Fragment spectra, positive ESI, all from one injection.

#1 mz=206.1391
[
  [76.0769,157] <C3H10NO+>
  [102.0592,75]
  [103.0759,80] <C5H11O2+>
  [107.9883,14]
  [133.0553,14]
  [141.0928,71]
  [153.9443,14]
  [206.1374,999] <C9H20NO4+ (precursor)>
]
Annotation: [M+H]+ of C9H19NO4; best candidate, uncertain: Dexpanthenol, CC(C)(CO)C(O)C(=O)NCCCO. Estimated probability 0.65. RT = 6.9 min.
Structure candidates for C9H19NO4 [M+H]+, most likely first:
Dexpanthenol, CC(C)(CO)C(O)C(=O)NCCCO (0.65)
none of these (0.35)

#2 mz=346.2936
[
  [240.2313,999] <C15H30NO+>
  [241.2357,121]
  [318.2981,77] <C18H40NO3+>
  [346.2935,349] <C19H40NO4+ (precursor)>
]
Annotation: Ion C19H40NO4+, likely [M+H]+ of C19H39NO4; structure open. Estimated probability 0.82. RT = 6.0 min.
Structure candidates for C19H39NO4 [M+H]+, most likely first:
CCCCCCCCCCCCN(C=O)CCOCCOCCO (in silico) (0.15)
none of these (0.85)

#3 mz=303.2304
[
  [109.1035,128]
  [111.1162,61] <C8H15+>
  [113.1327,24] <C8H17+>
  [121.1023,25] <C9H13+>
  [123.1198,120]
  [123.1419,27]
  [133.1086,28]
  [135.1172,56] <C10H15+>
  [137.1341,50] <C10H17+>
  [147.1183,45] <C11H15+>
  [150.1427,27]
  [161.1382,29]
  [167.1111,33]
  [174.1398,25]
  [179.1090,76]
  [193.1235,169] <C12H17O2+>
  [194.1230,47]
  [201.1645,139] <C15H21+>
  [205.1207,61] <C13H17O2+>
  [207.1438,32]
  [219.1448,64]
  [229.1469,25]
  [230.1995,26]
  [247.1702,43] <C16H23O2+>
  [257.2286,368] <C19H29+>
  [258.2287,60]
  [285.2200,115] <C20H29O+>
  [303.2323,999] <C20H31O2+ (precursor)>
]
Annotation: Ion formula probably C20H31O2+. Estimated probability 0.80. RT = 6.3 min

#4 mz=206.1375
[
  [76.0749,159] <C3H10NO+>
  [113.9652,111]
  [170.1192,151] <C9H16NO2+>
  [188.1292,72] <C9H18NO3+>
  [189.1275,47]
  [206.1393,999] <C9H20NO4+ (precursor)>
]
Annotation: Tentatively Dexpanthenol, CC(C)(CO)C(O)C(=O)NCCCO or a related isomer (C9H19NO4, [M+H]+). Estimated probability 0.53. RT = 7.0 min.
Structure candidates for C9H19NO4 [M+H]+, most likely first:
Dexpanthenol, CC(C)(CO)C(O)C(=O)NCCCO (0.49)
none of these (0.51)

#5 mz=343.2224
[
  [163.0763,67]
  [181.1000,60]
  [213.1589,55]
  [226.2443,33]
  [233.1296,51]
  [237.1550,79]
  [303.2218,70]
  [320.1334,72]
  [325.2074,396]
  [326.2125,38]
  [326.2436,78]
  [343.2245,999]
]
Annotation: Ion formula probably C20H32NaO3+. A better scan would help confirm this. RT = 6.3 min

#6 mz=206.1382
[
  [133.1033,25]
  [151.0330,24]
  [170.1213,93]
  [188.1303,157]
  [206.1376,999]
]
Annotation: Ion formula probably C9H20NO4+. RT = 6.8 min

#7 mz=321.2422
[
  [109.1021,542] <C8H13+>
  [143.0850,153] <C11H11+>
  [147.1262,138]
  [151.1139,167]
  [173.1355,124]
  [179.1117,233]
  [189.1285,170] <C13H17O+>
  [192.1474,117]
  [193.1026,116]
  [193.1296,280]
  [194.1329,111]
  [201.1657,159] <C15H21+>
  [230.1617,158]
  [245.2283,106] <C18H29+>
  [247.1701,151] <C16H23O2+>
  [248.1696,117]
  [257.2225,261]
  [259.2542,119]
  [275.2377,476] <C19H31O+>
  [276.2411,174]
  [281.2452,119]
  [286.2438,124]
  [303.2308,999] <C20H31O2+>
  [303.2674,167]
  [304.2387,491]
  [319.2108,108]
  [319.2450,113]
  [321.2459,597]
]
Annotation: Ion C20H33O3+, likely [M+H]+ of C20H32O3; structure open. Estimated probability 0.77. RT = 6.3 min

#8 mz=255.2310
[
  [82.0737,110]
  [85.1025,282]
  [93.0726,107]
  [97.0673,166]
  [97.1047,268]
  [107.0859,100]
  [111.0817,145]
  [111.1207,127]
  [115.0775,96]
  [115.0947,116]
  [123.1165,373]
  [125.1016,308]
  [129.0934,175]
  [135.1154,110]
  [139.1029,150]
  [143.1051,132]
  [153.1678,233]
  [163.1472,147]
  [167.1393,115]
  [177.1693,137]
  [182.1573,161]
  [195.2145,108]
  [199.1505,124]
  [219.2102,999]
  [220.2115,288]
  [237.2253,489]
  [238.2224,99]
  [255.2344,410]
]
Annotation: Ion C16H31O2+, likely [M+H]+ of C16H30O2; structure open. Some main peaks are unassigned, so the spectrum may be mixed. RT = 7.2 min

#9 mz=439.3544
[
  [95.0862,160] <C7H11+>
  [117.0931,92]
  [119.0871,120] <C9H11+>
  [121.1023,93] <C9H13+>
  [123.1163,107] <C9H15+>
  [147.1002,108]
  [149.1339,152] <C11H17+>
  [161.1299,101]
  [181.1371,118]
  [185.1356,85]
  [191.1774,785] <C14H23+>
  [203.1803,554] <C15H23+>
  [204.1873,91]
  [205.1958,262] <C15H25+>
  [223.1713,178] <C14H23O2+>
  [231.1298,97]
  [235.1742,86]
  [243.2358,104]
  [247.1665,141] <C16H23O2+>
  [248.2475,83]
  [249.1837,403] <C16H25O2+>
  [261.1858,82] <C17H25O2+>
  [288.2005,100]
  [327.2069,85]
  [393.3503,210] <C29H45+>
  [395.3071,116]
  [396.7968,96]
  [439.3524,999] <C30H47O2+ (precursor)>
]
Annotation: Ion formula probably C30H47O2+. Estimated probability 0.89. RT = 7.1 min

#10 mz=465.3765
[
  [81.0334,72] <C5H5O+>
  [87.0831,67]
  [131.1046,60] <C7H15O2+>
  [133.0852,219]
  [147.0953,57]
  [177.1247,104]
  [181.0526,84]
  [191.0797,64]
  [195.1290,99]
  [206.1400,78]
  [215.1942,48]
  [227.2017,86] <C14H27O2+>
  [230.2765,54]
  [239.1478,138] <C10H23O6+>
  [265.1551,47]
  [267.2743,61]
  [283.0097,48]
  [283.1765,999] <C12H27O7+>
  [284.1825,77]
  [285.1686,57]
  [331.2828,50] <C19H39O4+>
  [369.1264,47]
  [369.2970,170] <C22H41O4+>
  [370.3022,57]
  [371.3040,48]
  [447.2515,54]
  [449.2456,87]
  [461.2857,57]
]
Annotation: Ion formula probably C25H53O7+. A better scan would help confirm this. Estimated probability 0.80. RT = 7.0 min.
Structure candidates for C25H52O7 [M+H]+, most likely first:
CCCCCCCCCCCCCOCCOCCOCCOCCOCCOCCO (0.07)
CCCCCCCCC(CCCC)OCCOCCOCCOCCOCCOCCO (0.03)
CCCCCCCC(CCCCC)OCCOCCOCCOCCOCCOCCO (0.03)
CCCCCCC(CCCCC)COCCOCCOCCOCCOCCOCCO (0.03)
CC(C)CCCCCCCCCCOCCOCCOCCOCCOCCOCCO (0.03)
none of these (0.81)

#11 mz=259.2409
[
  [93.0846,47]
  [95.0855,149] <C7H11+>
  [98.1042,59]
  [107.0843,124] <C8H11+>
  [109.1017,214] <C8H13+>
  [110.1024,52]
  [111.1218,60]
  [123.1188,111]
  [125.1349,58]
  [135.1162,115] <C10H15+>
  [137.1313,29] <C10H17+>
  [138.1050,63]
  [149.1292,105]
  [161.1316,95] <C12H17+>
  [163.1472,131] <C12H19+>
  [164.1534,53]
  [177.1614,189] <C13H21+>
  [178.1665,37]
  [190.1619,44]
  [201.1351,26]
  [202.1140,33]
  [203.1777,118] <C15H23+>
  [203.2231,19]
  [219.1341,22]
  [259.2423,999] <C19H31+ (precursor)>
]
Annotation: Ion formula probably C19H31+. Estimated probability 0.88. RT = 7.3 min

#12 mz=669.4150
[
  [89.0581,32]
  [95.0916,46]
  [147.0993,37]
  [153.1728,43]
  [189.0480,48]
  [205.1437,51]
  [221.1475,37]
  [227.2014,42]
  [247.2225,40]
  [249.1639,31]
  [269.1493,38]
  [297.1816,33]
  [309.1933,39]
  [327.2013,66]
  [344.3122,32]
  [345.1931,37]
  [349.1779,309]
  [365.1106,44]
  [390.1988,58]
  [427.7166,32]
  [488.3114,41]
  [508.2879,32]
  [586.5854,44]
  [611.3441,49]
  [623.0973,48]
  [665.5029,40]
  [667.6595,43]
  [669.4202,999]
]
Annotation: Fragments with one fitting formula: 89.0581 C4H9O2+. RT = 6.2 min

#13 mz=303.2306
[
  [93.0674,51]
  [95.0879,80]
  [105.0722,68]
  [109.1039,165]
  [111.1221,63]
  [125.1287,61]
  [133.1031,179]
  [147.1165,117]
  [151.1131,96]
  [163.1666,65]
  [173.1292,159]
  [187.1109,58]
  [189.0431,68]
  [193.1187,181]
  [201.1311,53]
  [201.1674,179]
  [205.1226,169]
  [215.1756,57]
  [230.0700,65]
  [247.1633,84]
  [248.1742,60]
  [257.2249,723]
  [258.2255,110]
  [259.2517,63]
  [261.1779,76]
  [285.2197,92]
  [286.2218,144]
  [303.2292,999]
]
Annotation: Composition C20H31O2+; not identified further. RT = 6.4 min

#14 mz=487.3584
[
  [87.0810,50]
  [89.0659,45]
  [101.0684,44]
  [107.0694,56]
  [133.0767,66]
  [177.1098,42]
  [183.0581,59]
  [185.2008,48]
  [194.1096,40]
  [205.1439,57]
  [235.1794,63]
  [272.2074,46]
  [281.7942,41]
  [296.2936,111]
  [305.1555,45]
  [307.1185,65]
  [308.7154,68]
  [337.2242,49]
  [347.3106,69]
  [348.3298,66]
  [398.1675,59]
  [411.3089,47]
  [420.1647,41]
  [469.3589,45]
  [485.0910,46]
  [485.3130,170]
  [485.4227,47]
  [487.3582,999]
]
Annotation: Composition C25H52NaO7+; not identified further. Another ion of the same compound would help confirm this. RT = 7.0 min

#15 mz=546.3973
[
  [89.0628,61]
  [121.0651,36] <C8H9O+>
  [133.0861,149]
  [165.0921,46] <C10H13O2+>
  [177.1093,32]
  [209.1171,44] <C12H17O3+>
  [228.1206,146] <C11H18NO4+>
  [247.2057,98] <C17H27O+>
  [248.2128,35]
  [291.2317,142] <C19H31O2+>
  [292.2326,50]
  [335.2609,27]
  [403.2355,71] <C20H35O8+>
  [529.3720,656] <C29H53O8+>
  [530.3757,164]
  [531.3708,39]
  [546.3991,999] <C29H56NO8+ (precursor)>
]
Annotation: Composition C29H56NO8+; not identified further. Likely class: Benzene and substituted derivatives. A better scan would help confirm this. Estimated probability 0.97. RT = 6.5 min

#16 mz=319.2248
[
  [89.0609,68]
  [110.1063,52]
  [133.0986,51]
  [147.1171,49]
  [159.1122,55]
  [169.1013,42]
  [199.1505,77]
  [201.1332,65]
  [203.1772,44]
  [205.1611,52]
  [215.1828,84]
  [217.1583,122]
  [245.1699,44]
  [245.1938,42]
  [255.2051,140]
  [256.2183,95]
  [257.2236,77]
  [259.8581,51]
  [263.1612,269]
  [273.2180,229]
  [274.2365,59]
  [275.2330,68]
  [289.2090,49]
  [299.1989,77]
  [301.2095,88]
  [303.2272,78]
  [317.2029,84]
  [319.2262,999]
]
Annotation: Ion formula probably C20H31O3+. RT = 6.1 min

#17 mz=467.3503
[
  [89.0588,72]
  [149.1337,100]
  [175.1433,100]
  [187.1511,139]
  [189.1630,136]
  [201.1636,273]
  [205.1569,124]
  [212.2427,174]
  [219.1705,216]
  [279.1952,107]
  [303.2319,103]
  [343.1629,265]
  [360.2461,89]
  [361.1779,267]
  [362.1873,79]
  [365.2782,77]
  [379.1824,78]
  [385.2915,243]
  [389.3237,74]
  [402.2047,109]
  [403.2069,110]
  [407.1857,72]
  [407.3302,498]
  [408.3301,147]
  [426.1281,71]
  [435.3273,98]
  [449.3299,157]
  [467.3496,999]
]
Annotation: Ion formula probably C31H47O3+. RT = 6.2 min

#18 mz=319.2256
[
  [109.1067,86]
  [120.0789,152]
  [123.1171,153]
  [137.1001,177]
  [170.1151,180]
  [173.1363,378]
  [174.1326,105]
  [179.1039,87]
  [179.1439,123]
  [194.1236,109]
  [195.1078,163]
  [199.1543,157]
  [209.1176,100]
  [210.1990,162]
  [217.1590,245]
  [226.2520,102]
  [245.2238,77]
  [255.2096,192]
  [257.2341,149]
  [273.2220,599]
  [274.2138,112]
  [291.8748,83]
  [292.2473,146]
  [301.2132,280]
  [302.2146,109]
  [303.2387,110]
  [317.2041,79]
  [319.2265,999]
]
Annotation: Precursor loses H2O to 301.2132, CH2O2 to 273.2220, CH2O2 + H2O to 255.2096, C2H2O3 to 245.2238. RT = 6.1 min

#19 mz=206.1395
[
  [76.0755,162] <C3H10NO+>
  [102.0550,120] <C4H8NO2+>
  [109.1035,103]
  [187.1119,41]
  [188.1296,59] <C9H18NO3+>
  [206.1362,999] <C9H20NO4+ (precursor)>
]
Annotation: [M+H]+ of C9H19NO4; best candidate, uncertain: Dexpanthenol, CC(C)(CO)C(O)C(=O)NCCCO. Likely class: Fatty Acyls. Estimated probability 0.62. RT = 6.9 min.
Structure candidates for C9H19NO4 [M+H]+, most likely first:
Dexpanthenol, CC(C)(CO)C(O)C(=O)NCCCO (0.62)
none of these (0.38)

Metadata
Organism or sample type: Homo sapiens
Instrument: maXis
Study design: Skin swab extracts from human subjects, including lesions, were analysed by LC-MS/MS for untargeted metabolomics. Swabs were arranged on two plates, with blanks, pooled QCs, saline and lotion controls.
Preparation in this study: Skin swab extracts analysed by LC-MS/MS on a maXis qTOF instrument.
Material: skin swab extract
Title: skin swabs
Keywords: skin swabs, lesions
